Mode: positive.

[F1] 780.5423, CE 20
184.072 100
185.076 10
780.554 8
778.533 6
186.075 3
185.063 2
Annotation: Likely the lipid PC 36:6 (C44H76NO8P, [M+H]+). The selected precursor is its M+2 isotope peak. RT 3.7 min.

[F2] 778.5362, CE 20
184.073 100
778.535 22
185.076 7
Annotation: Likely formula C44H76NO8P ([M+H]+, ion C44H77NO8P+). RT 3.7 min.
Assigned peaks: 778.535 C44H77NO8P+ precursor; 184.073 C5H15NO4P+

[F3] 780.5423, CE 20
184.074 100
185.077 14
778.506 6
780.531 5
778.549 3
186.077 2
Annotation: Likely the lipid PC 36:6 (C44H76NO8P, [M+H]+). The selected precursor is its M+2 isotope peak. RT 3.7 min.

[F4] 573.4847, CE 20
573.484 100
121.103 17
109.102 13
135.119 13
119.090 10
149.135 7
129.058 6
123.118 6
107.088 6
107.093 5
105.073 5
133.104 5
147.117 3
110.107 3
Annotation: Ion formula probably C37H65O4+. RT 3.7 min.

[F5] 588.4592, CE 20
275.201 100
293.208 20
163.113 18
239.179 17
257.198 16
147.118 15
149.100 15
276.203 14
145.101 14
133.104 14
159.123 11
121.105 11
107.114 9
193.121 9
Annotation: Fragments with one fitting formula: 145.101 C11H13+. RT 3.7 min.

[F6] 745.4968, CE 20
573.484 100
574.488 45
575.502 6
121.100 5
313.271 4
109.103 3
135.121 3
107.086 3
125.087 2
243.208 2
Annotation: Tentative formulas, best first: C42H69N2O9+ 0.10. RT 3.8 min.

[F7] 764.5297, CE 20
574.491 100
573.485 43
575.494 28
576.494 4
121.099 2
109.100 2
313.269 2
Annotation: Ion formula probably C40H77NO10P+. RT 3.8 min.

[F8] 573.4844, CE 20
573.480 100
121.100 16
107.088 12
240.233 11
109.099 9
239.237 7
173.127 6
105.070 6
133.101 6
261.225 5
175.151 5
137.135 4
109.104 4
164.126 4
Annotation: Fragments with one fitting formula: 133.101 C10H13+, 105.070 C8H9+. RT 3.8 min.

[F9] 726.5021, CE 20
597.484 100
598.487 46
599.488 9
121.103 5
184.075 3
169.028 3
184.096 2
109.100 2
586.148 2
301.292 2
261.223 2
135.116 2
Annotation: Ion formula C40H73NO8P+; adduct and structure open. RT 3.8 min.

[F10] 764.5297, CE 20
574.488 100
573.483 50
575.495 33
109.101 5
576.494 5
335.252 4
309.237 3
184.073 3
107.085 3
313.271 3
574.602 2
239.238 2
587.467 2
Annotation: Ion formula probably C40H77NO10P+. RT 3.8 min.

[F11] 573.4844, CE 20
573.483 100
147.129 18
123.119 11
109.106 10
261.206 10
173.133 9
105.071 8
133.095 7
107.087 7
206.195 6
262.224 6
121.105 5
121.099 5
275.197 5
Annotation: Fragments with one fitting formula: 173.133 C13H17+. RT 3.8 min.

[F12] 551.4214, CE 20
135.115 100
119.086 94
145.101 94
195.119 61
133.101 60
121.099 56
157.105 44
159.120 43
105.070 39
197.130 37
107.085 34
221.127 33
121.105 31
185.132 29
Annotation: Ion formula probably C40H55O+. Much of the strong signal is not assigned to this ion. RT 3.8 min.

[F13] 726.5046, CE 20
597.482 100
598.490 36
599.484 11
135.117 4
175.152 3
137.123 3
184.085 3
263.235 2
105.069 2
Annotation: [M+NH4]+ of C40H69O8P; a weak lead is CCC=CCC=CCC=CCCCCCCCC(=O)OC(COC(=O)CCCCCCCC=CCC=CCCCCC)COP(=O)(O)OC or something close to it. Class: Glycerophospholipids. RT 3.8 min.
Ranked candidates for C40H69O8P [M+NH4]+: 64% CCC=CCC=CCC=CCCCCCCCC(=O)OC(COC(=O)CCCCCCCC=CCC=CCCCCC)COP(=O)(O)OC; 3% CCC=CCC=CCC=CCCCCCCCCCC(=O)OC(COC(=O)CCCCCCCC=CCC=CCCC)COP(=O)(O)OC; 33% none of these

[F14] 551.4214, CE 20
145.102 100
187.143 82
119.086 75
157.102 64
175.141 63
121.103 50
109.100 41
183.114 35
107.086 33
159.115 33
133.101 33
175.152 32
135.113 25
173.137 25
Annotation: Ion formula probably C40H55O+. Much of the strong signal is not assigned to this ion. RT 3.8 min.

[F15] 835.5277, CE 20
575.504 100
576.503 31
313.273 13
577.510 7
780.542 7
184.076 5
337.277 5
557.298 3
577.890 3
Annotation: Tentatively the lipid PI 34:2 (C43H79O13P, [M+H]+). RT 3.9 min.
Assigned peaks: 575.504 C37H67O4+; 313.273 C19H37O3+

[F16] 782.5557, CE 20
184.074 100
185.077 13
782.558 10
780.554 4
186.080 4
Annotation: [M+H]+ of PC 36:5, C44H78NO8P. The selected precursor is its M+2 isotope peak. RT 3.9 min.

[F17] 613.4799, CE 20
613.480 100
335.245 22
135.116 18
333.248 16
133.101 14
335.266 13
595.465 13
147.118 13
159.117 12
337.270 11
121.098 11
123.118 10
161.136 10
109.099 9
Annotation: Ion formula probably C39H65O5+. RT 3.9 min.

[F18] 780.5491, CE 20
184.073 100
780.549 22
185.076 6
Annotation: Likely formula C44H78NO8P ([M+H]+, ion C44H79NO8P+). A better scan would help confirm this. RT 3.9 min.
Assigned peaks: 780.549 C44H79NO8P+ precursor; 184.073 C5H15NO4P+

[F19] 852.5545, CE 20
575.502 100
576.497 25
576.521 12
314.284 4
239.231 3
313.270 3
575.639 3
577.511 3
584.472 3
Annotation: Ion formula probably C43H83NO13P+. RT 3.9 min.
Assigned peaks: 576.521 C33H70NO6+; 576.497 C36H66NO4+; 575.502 C37H67O4+

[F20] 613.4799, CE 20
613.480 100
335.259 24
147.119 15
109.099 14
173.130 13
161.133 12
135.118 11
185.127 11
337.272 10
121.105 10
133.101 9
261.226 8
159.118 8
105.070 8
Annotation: Likely formula C39H64O5 ([M+H]+, ion C39H65O5+). RT 3.9 min.

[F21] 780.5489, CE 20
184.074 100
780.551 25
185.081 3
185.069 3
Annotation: Likely formula C44H78NO8P ([M+H]+, ion C44H79NO8P+). RT 3.9 min.
Assigned peaks: 780.551 C44H79NO8P+ precursor; 184.074 C5H15NO4P+

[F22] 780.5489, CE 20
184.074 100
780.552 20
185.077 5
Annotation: Likely formula C44H78NO8P ([M+H]+, ion C44H79NO8P+). RT 3.9 min.
Assigned peaks: 780.552 C44H79NO8P+ precursor; 184.074 C5H15NO4P+

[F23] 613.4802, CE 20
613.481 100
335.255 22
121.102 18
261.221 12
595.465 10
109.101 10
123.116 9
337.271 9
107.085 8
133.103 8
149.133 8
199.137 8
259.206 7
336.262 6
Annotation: Ion formula probably C39H65O5+. A better scan would help confirm this. RT 3.9 min.

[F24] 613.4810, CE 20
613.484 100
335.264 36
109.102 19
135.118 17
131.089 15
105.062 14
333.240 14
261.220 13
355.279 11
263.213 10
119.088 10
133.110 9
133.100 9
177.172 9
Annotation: Ion formula probably C39H65O5+. RT 3.9 min.

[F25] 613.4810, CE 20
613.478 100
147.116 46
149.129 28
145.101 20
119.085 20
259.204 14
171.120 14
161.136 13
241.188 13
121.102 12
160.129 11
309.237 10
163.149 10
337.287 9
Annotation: Fragments with one fitting formula: 163.149 C12H19+, 145.101 C11H13+, 121.102 C9H13+, 119.085 C9H11+. RT 4.0 min.

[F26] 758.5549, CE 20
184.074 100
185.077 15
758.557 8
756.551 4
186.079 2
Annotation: Likely the lipid PC 34:3 (C42H78NO8P, [M+H]+). The selected precursor is its M+2 isotope peak. RT 4.0 min.

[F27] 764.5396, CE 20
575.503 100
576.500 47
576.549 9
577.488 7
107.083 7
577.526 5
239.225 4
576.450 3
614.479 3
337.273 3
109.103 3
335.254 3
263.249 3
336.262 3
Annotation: Ion formula probably C40H79NO10P+. Class: Glycerophospholipids. RT 4.0 min.
Assigned peaks: 576.549 C34H75NO3P+ loss of C6H4O7; 576.500 C36H66NO4+ loss of C4H13O6P; 575.503 C37H67O4+ loss of C3H12NO6P

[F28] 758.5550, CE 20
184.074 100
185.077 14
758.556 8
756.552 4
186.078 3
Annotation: Likely the lipid PC 34:3 (C42H78NO8P, [M+H]+). The selected precursor is its M+2 isotope peak. RT 4.0 min.

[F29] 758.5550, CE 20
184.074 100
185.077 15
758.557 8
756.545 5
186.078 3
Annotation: Likely the lipid PC 34:3 (C42H78NO8P, [M+H]+). The selected precursor is its M+2 isotope peak. RT 4.0 min.

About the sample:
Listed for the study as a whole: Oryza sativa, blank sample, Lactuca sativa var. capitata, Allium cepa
Instrument: Waters Xevo G2 Q-Tof
This injection: tissue: leaf, stem; organism: Zea mays subsp. Mays; growth med: soil (promix and vermiculite); cultivar: Superior corn
Study: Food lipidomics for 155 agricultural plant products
